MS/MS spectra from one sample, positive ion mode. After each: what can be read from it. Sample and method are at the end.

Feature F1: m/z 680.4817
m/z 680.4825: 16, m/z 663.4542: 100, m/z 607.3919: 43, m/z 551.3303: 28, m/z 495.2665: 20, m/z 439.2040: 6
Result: Peaks explained: 663.4542 C42H64O4P+, 607.3919 C38H56O4P+. [M+NH4]+ of C42H63O4P, probably Tris(2,4-di-tert-butylphenyl)phosphate, CC(C)(C)c1ccc(OP(=O)(Oc2ccc(C(C)(C)C)cc2C(C)(C)C)Oc2ccc(C(C)(C)C)cc2C(C)(C)C)c(C(C)(C)C)c1. Class: Organic phosphoric acids and derivatives. Retention 455 s.
Chance of each structure for C42H63O4P [M+NH4]+: Tris(2,4-di-tert-butylphenyl)phosphate, CC(C)(C)c1ccc(OP(=O)(Oc2ccc(C(C)(C)C)cc2C(C)(C)C)Oc2ccc(C(C)(C)C)cc2C(C)(C)C)c(C(C)(C)C)c1 (0.73); tris(3,5-ditert-butylphenyl) phosphate, CC(C)(C)c1cc(OP(=O)(Oc2cc(C(C)(C)C)cc(C(C)(C)C)c2)Oc2cc(C(C)(C)C)cc(C(C)(C)C)c2)cc(C(C)(C)C)c1 (0.04); something else (0.23)

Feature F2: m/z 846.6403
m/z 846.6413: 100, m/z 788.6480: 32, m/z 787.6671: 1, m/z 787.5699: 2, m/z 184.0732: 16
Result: Ion formula probably C48H90NNaO7P+. This ion alone may not settle the call. Retention 461 s.

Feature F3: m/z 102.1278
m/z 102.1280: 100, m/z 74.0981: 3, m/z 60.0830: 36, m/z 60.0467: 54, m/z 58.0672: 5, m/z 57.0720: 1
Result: Ion formula probably C6H16N+. Retention 469 s.

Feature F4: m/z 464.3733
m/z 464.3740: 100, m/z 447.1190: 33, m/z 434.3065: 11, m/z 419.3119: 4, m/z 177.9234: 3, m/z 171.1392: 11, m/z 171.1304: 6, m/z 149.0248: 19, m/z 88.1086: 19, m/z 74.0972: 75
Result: Ion formula probably C28H50NO4+. A better scan would help confirm this. Retention 470 s.

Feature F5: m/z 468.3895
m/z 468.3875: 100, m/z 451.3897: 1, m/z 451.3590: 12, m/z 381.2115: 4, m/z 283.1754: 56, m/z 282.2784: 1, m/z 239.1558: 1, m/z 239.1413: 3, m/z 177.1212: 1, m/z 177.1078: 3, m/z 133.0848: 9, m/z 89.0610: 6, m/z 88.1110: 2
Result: C24H54NO7+; most likely C24H50O7 as [M+NH4]+. No structure assigned. Class: Organooxygen compounds. A better scan would help confirm this. Retention 473 s.
Chance of each structure for C24H50O7 [M+NH4]+: Hexaethylene glycol monododecyl ether, CCCCCCCCCCCCOCCOCCOCCOCCOCCOCCO (0.28); CCCCCCCCCCC(C)OCCOCCOCCOCCOCCOCCO (in silico) (0.06); something else (0.66)

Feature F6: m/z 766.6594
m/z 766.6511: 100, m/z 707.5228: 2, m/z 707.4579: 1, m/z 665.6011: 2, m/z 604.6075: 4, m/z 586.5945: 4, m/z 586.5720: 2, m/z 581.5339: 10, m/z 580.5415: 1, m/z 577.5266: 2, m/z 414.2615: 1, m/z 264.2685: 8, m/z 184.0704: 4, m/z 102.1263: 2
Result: Precursor loses C6H10O5 to 604.6075, C6H12O6 to 586.5945. Retention 474 s.

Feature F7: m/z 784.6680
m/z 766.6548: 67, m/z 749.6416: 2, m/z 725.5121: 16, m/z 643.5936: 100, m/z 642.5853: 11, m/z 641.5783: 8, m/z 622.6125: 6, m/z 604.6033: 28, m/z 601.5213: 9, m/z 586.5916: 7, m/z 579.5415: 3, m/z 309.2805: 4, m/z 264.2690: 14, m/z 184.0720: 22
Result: Main product ions: 766.6548 C46H88NO7+, 604.6033 C40H78NO2+. Composition C46H90NO8+; not identified further. Class: Sphingolipids. Retention 474 s.

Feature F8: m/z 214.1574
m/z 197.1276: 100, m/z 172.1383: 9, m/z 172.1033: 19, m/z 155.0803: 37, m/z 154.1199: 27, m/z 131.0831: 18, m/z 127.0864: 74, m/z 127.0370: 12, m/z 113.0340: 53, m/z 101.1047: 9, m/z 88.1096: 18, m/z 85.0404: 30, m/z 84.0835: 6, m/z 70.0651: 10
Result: Small ions: 85.0404 C3H5N2O+, 70.0651 C4H8N+. Retention 475 s.

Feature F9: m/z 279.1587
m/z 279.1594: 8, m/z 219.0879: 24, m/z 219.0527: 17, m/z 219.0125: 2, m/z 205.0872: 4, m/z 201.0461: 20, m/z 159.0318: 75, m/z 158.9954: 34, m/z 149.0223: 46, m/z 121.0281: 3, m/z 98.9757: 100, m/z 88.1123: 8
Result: Ion formula probably C16H23O4+. May be an in-source fragment. Much of the strong signal is not assigned to this ion. Retention 475 s.

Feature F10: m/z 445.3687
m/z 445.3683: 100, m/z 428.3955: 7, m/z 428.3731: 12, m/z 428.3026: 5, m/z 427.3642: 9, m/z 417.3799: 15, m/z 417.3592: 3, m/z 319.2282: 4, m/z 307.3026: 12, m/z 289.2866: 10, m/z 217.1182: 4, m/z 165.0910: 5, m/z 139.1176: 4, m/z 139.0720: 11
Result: Ion formula probably C29H49O3+. Retention 476 s.

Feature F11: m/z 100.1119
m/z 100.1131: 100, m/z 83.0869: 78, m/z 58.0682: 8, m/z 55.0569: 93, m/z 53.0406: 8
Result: Ion formula probably C6H14N+. A better scan would help confirm this. Retention 477 s.

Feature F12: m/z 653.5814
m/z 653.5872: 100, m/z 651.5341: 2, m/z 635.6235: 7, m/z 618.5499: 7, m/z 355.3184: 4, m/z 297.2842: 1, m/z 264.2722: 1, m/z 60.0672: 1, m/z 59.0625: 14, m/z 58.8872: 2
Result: Ion formula probably C39H77N2O5+. This ion alone may not settle the call. Retention 478 s.

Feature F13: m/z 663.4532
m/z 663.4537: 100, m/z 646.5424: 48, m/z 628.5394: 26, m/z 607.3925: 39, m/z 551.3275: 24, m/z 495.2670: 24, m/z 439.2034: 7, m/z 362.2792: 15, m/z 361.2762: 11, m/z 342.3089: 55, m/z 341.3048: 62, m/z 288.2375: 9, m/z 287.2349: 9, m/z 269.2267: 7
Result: Ion formula probably C42H64O4P+. Retention 481 s.

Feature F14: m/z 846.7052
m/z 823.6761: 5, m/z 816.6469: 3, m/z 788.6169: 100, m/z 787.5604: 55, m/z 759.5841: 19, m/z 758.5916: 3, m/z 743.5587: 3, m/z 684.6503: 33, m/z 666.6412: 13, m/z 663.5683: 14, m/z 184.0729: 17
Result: Fragment formulas: 684.6503 C42H86NO5+, 666.6412 C42H84NO4+. Composition C48H96NO10+; not identified further. Retention 482 s.

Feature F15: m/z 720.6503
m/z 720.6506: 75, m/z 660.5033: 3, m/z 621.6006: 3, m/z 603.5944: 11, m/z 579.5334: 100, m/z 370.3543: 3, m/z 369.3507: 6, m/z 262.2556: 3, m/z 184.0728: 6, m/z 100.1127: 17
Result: Ion formula probably C45H86NO5+. A better scan would help confirm this. Retention 483 s.
Chance of each structure for C45H85NO5 [M+H]+: CCCCCCCCC=CCCCCCCCC(=O)OCC(COCCN(CC)CC)OC(=O)CCCCCCCC=CCCCCCCCC (0.18); something else (0.82)

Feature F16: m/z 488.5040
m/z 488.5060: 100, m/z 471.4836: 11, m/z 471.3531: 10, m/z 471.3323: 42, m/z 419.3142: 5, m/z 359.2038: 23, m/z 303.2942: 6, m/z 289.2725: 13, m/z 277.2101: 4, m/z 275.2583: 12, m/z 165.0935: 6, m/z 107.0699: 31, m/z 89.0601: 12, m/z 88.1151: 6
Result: Fragments: 289.2725 C17H37O3+, 275.2583 C16H35O3+, 107.0699 C4H11O3+. Ion formula probably C30H66NO3+. Retention 485 s.

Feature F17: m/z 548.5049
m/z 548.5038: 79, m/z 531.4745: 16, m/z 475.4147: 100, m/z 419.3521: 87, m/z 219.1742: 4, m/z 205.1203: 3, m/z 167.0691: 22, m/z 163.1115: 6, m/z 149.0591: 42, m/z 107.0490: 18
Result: Likely Irganox 1076, CCCCCCCCCCCCCCCCCCOC(=O)CCc1cc(C(C)(C)C)c(O)c(C(C)(C)C)c1 or a close isomer (C35H62O3, [M+NH4]+). Retention 485 s.
Chance of each structure for C35H62O3 [M+NH4]+: Irganox 1076, CCCCCCCCCCCCCCCCCCOC(=O)CCc1cc(C(C)(C)C)c(O)c(C(C)(C)C)c1 (0.39); octadecyl 3-(2,3-ditert-butyl-4-hydroxyphenyl)propanoate, CCCCCCCCCCCCCCCCCCOC(=O)CCc1ccc(O)c(C(C)(C)C)c1C(C)(C)C (0.03); something else (0.58)

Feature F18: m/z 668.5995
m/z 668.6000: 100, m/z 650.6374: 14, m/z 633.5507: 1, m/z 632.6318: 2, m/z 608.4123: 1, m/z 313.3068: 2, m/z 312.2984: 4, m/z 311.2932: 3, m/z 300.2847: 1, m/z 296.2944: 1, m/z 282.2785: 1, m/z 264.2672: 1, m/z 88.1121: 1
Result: Composition C42H79NNaO3+; not identified further. This ion alone may not settle the call. Retention 488 s.

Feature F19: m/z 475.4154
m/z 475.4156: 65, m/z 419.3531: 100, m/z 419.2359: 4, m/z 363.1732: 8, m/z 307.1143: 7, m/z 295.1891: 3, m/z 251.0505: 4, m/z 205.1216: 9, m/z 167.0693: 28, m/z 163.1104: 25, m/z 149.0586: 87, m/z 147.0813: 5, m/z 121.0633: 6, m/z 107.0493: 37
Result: [M+H]+ of C31H54O3; a weak lead is octadecyl 3-(3-tert-butyl-4-hydroxyphenyl)propanoate, CCCCCCCCCCCCCCCCCCOC(=O)CCc1ccc(O)c(C(C)(C)C)c1 or something close to it. Retention 490 s.
Chance of each structure for C31H54O3 [M+H]+: octadecyl 3-(3-tert-butyl-4-hydroxyphenyl)propanoate, CCCCCCCCCCCCCCCCCCOC(=O)CCc1ccc(O)c(C(C)(C)C)c1 (0.58); tetradecyl 3-(3,5-ditert-butyl-4-hydroxyphenyl)propanoate, CCCCCCCCCCCCCCOC(=O)CCc1cc(C(C)(C)C)c(O)c(C(C)(C)C)c1 (0.06); octadecan-2-yl 3-(3-tert-butyl-4-hydroxyphenyl)propanoate, CCCCCCCCCCCCCCCCC(C)OC(=O)CCc1ccc(O)c(C(C)(C)C)c1 (0.04); octadecyl 3-(2-tert-butyl-4-hydroxyphenyl)propanoate, CCCCCCCCCCCCCCCCCCOC(=O)CCc1ccc(O)cc1C(C)(C)C (0.04); something else (0.28)

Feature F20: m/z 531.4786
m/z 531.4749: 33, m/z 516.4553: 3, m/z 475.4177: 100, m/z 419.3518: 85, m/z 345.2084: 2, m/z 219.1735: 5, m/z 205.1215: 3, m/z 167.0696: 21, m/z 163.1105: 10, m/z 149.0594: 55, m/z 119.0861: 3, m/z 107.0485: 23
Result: Likely Irganox 1076, CCCCCCCCCCCCCCCCCCOC(=O)CCc1cc(C(C)(C)C)c(O)c(C(C)(C)C)c1 or a close isomer (C35H62O3, [M+H]+). Class: Fatty Acyls. Retention 490 s.
Chance of each structure for C35H62O3 [M+H]+: Irganox 1076, CCCCCCCCCCCCCCCCCCOC(=O)CCc1cc(C(C)(C)C)c(O)c(C(C)(C)C)c1 (0.77); something else (0.23)

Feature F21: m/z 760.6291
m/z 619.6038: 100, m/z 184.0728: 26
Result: Main product ions: 619.6038 C41H79O3+, 184.0728 C5H15NO4P+. Composition C43H87NO7P+; not identified further. Class: Glycerophospholipids. Retention 494 s.

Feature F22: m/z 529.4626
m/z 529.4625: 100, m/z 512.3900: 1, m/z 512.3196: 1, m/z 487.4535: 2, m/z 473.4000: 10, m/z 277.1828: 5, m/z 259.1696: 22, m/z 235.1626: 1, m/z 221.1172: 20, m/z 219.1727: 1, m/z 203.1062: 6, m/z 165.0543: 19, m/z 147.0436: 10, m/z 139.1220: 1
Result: [M+H]+ of C35H60O3; a weak lead is CCCCCCCCCCCCCCCCCCOC(=O)C=Cc1cc(C(C)(C)C)c(O)c(C(C)(C)C)c1 or something close to it. Retention 503 s.
Chance of each structure for C35H60O3 [M+H]+: CCCCCCCCCCCCCCCCCCOC(=O)C=Cc1cc(C(C)(C)C)c(O)c(C(C)(C)C)c1 (0.67); something else (0.33)

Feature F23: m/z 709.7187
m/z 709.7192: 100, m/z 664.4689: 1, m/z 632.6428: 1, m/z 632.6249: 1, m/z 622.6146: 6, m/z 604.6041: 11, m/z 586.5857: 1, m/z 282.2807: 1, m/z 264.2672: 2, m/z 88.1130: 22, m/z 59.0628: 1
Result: Formula candidates: C45H93N2O3+ 0.15. Small ions: 88.1130 C5H14N+. Retention 507 s.

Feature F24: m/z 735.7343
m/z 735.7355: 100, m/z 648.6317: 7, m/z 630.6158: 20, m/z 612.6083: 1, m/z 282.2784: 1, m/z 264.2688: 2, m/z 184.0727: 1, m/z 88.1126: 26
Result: Formula candidates: C47H95N2O3+ 0.08. Small ions: 88.1126 C5H14N+. Retention 507 s.

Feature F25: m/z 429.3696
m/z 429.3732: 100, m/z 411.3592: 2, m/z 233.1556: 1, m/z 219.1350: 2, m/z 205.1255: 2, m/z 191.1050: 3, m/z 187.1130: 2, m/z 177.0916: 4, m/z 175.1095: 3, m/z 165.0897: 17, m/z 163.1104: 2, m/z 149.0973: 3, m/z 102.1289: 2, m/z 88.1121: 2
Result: Precursor loses H2O to 411.3592. Small ions: 149.0973 C10H13O+, 102.1289 C6H16N+, 88.1121 C5H14N+. Retention 508 s.

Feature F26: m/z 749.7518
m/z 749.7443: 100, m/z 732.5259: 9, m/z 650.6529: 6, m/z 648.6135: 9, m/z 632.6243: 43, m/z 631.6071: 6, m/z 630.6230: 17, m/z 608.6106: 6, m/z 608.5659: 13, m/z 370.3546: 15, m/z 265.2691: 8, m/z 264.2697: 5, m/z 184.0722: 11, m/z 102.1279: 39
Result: Formula candidates: C48H97N2O3+ 0.15. Small ions: 102.1279 C6H16N+. Retention 509 s.

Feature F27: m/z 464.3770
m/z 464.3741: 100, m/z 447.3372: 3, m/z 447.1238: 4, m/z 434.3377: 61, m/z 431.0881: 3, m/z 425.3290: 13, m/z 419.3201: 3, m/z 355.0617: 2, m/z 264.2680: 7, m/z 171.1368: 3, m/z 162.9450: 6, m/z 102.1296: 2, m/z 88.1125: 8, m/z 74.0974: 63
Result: Ion formula probably C28H50NO4+. A better scan would help confirm this. Retention 511 s.

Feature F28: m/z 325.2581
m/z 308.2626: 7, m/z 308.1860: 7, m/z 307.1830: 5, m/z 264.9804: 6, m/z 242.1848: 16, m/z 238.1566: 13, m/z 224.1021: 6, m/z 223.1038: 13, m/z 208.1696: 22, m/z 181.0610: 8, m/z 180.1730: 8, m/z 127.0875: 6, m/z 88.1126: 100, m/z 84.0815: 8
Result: Small ions: 88.1126 C5H14N+, 84.0815 C5H10N+. Retention 516 s.

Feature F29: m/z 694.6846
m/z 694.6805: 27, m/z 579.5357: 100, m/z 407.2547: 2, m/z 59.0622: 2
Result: Likely inorganic or metal-containing ion. Retention 522 s.

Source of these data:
Source: Rattus norvegicus
Sex: Male
Strain: high capacity runner (HCR)
Time: 4 week of age
Treatment: untrained control
Method: RP LC-QTOF
Material: plasma
Data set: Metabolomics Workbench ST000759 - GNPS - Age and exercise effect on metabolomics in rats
